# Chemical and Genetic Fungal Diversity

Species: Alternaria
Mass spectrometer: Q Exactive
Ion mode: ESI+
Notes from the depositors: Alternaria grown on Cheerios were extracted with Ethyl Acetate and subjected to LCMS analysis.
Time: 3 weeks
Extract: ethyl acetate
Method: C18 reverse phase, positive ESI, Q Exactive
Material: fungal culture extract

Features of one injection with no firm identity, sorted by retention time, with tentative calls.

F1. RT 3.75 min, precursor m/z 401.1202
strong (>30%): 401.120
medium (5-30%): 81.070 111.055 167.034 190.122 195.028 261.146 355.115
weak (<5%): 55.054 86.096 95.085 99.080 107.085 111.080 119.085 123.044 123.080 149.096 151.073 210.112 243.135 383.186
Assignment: Neutral losses: CH2O2 to 355.115. Fragments with one fitting formula: 149.096 C10H13O+, 123.080 C8H11O+, 123.044 C7H7O2+, 119.085 C9H11+, 111.080 C7H11O+, 111.055 C5H7N2O+, 107.085 C8H11+, 99.080 C6H11O+, 95.085 C7H11+, 86.096 C5H12N+, 81.070 C6H9+, 55.054 C4H7+. Commonly read as 86.096 (leucine or isoleucine immonium), though other structures fit. Ranked ion formulas (unconfirmed): C17H17N6O6+, score 0.38.

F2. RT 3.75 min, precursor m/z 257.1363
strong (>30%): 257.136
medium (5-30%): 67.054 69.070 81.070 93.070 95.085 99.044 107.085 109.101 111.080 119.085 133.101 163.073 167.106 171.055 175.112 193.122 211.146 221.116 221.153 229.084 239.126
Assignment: Neutral losses: H2O to 239.126, 2 H2O to 221.116. Fragments with one fitting formula: 133.101 C10H13+, 119.085 C9H11+, 111.080 C7H11O+, 109.101 C8H13+, 107.085 C8H11+, 99.044 C5H7O2+, 95.085 C7H11+, 93.070 C7H9+, 81.070 C6H9+, 69.070 C5H9+, 67.054 C5H7+.

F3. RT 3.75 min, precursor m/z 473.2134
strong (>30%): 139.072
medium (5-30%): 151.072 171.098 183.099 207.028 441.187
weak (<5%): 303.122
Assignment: Ion formula probably C24H34NaO8+.
Peaks: 139.072 C6H12NaO2+; 151.072 C7H12NaO2+; 171.098 C7H16NaO3+; 183.099 C8H16NaO3+; 207.028 C10H7O5+; 303.122 C17H19O5+; 441.187 C23H30NaO7+

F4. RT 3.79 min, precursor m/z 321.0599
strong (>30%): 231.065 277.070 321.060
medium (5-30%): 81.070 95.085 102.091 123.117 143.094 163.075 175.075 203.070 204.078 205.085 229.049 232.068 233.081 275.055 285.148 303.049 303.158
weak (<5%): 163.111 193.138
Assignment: [M+H]+ of C15H12O8; a weak lead is alternarian acid, COc1cc(O)c(C(=O)O)c(-c2c(C)cc(C(=O)O)oc2=O)c1 or something close to it.
Peaks: 175.075 C11H11O2+; 203.070 C12H11O3+; 205.085 C12H13O3+; 229.049 C13H9O4+; 231.065 C13H11O4+; 233.081 C13H13O4+; 275.055 C14H11O6+; 277.070 C14H13O6+; 303.049 C15H11O7+; 321.060 precursor
Ranked candidates for C15H12O8 [M+H]+: alternarian acid, COc1cc(O)c(C(=O)O)c(-c2c(C)cc(C(=O)O)oc2=O)c1, p=10%; Alternatain B, COc1cc(O)c(C(=O)O)c(-c2cc(=O)oc(C(=O)O)c2C)c1, p=5%; not listed, p=85%

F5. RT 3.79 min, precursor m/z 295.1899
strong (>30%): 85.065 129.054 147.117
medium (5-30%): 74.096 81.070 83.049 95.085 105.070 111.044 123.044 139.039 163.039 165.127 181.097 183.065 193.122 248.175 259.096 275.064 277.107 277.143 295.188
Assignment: Ion C17H27O4+, likely [M+H]+ of C17H26O4; structure open.
Peaks: 81.070 C6H9+; 83.049 C5H7O+; 85.065 C5H9O+; 95.085 C7H11+; 105.070 C8H9+; 111.044 C6H7O2+; 123.044 C7H7O2+; 129.054 C6H9O3+; 139.039 C7H7O3+; 147.117 C11H15+; 165.127 C11H17O+; 183.065 C9H11O4+; 193.122 C12H17O2+; 295.188 precursor

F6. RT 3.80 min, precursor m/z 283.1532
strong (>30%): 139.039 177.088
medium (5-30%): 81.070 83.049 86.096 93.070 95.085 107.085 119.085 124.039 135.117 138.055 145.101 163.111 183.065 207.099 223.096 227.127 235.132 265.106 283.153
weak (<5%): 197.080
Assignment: Ion formula probably C15H23O5+.
Peaks: 81.070 C6H9+; 83.049 C5H7O+; 93.070 C7H9+; 95.085 C7H11+; 107.085 C8H11+; 119.085 C9H11+; 135.117 C10H15+; 139.039 C7H7O3+; 145.101 C11H13+; 163.111 C11H15O+; 183.065 C9H11O4+; 197.080 C10H13O4+; 223.096 C12H15O4+; 227.127 C12H19O4+; 235.132 C14H19O3+; 283.153 precursor

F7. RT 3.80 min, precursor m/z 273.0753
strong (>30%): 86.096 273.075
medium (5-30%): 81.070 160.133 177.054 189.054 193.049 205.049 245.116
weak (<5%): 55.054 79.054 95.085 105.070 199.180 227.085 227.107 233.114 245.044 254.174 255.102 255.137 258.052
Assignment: Fragments with one fitting formula: 105.070 C8H9+, 86.096 C5H12N+, 79.054 C6H7+, 55.054 C4H7+. Commonly read as 86.096 (leucine or isoleucine immonium), though other structures fit.

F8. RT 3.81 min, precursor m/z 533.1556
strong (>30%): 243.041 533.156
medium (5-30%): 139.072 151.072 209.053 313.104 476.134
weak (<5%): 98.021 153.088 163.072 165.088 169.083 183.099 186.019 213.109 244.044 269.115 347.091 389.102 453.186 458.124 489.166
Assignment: Ion C23H30N2NaO9S+, likely [M+Na]+ of C23H30N2O9S; structure open. Another ion of the same compound would help confirm this.
Peaks: 98.021 C2H5NNaO2+; 139.072 C6H12NaO2+; 151.072 C7H12NaO2+; 153.088 C7H14NaO2+; 163.072 C8H12NaO2+; 165.088 C8H14NaO2+; 169.083 C7H14NaO3+; 183.099 C8H16NaO3+; 209.053 C7H10N2NaO4+; 213.109 C9H18NaO4+; 269.115 C15H18NaO3+; 453.186 C21H29N2O9+; 458.124 C21H25NNaO7S+; 476.134 C21H27NNaO8S+; 489.166 C22H30N2NaO7S+; 533.156 precursor
